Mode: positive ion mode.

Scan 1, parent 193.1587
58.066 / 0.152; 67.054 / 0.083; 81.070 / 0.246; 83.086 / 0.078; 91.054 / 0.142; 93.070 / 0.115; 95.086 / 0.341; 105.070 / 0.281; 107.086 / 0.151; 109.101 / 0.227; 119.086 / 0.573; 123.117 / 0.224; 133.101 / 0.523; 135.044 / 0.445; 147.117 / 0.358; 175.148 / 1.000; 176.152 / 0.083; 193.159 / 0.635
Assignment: Ion C13H21O+, likely [M+H]+ of C13H20O; structure open. Confidence 0.80. Elutes at 4.2 min.
Peak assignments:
m/z 67.054 C5H7+
m/z 81.070 C6H9+
m/z 83.086 C6H11+
m/z 91.054 C7H7+
m/z 93.070 C7H9+
m/z 95.086 C7H11+ (C6H10O lost)
m/z 105.070 C8H9+ (C5H12O lost)
m/z 107.086 C8H11+ (C5H10O lost)
m/z 109.101 C8H13+ (C5H8O lost)
m/z 119.086 C9H11+ (C4H10O lost)
m/z 123.117 C9H15+ (C4H6O lost)
m/z 133.101 C10H13+ (C3H8O lost)
m/z 147.117 C11H15+ (C2H6O lost)
m/z 175.148 C13H19+ (H2O lost)
m/z 193.159 C13H21O+ precursor

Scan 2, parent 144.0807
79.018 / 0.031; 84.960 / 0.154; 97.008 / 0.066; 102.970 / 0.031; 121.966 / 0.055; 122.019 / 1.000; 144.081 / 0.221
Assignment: Best ion formula, uncertain: C10H10N+. The call may need more than this one scan. Much of the strong signal is not assigned to this ion. Elutes at 4.5 min.

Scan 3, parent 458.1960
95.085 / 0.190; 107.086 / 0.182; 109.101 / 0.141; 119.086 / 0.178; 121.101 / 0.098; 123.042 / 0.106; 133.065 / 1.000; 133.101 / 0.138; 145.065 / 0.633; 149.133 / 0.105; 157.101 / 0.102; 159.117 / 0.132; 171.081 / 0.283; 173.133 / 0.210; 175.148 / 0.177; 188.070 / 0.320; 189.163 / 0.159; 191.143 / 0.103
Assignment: Tentative formulas, best first: C28H28NO5+ (score 0.83, explains 88%). Top candidate: [M+H]+ of C28H27NO5. Assuming C28H28NO5+: assigned ions: 191.143 C13H19O+, 188.070 C11H10NO2+, 175.148 C13H19+, 173.133 C13H17+, 171.081 C12H11O+, 159.117 C12H15+, 157.101 C12H13+, 149.133 C11H17+, 145.065 C10H9O+, 133.101 C10H13+, 133.065 C9H9O+, 121.101 C9H13+, 119.086 C9H11+, 109.101 C8H13+, 107.086 C8H11+, 95.085 C7H11+. Elutes at 4.6 min.

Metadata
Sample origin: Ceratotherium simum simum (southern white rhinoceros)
Mass spectrometer: Q Exactive
Study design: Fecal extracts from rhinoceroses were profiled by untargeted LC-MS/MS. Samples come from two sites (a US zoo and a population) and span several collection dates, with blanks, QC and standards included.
Setting: zoo
Material: feces
Latitude and longitude as deposited: 32.88 N, 117.23 W
Sex: female
Extract: methanol-water (1:1)
Health: healthy
Method: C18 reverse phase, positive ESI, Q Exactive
Project: SD Zoo - Rhino fecal samples 2019
Keywords: Rhino, fecal
Accession: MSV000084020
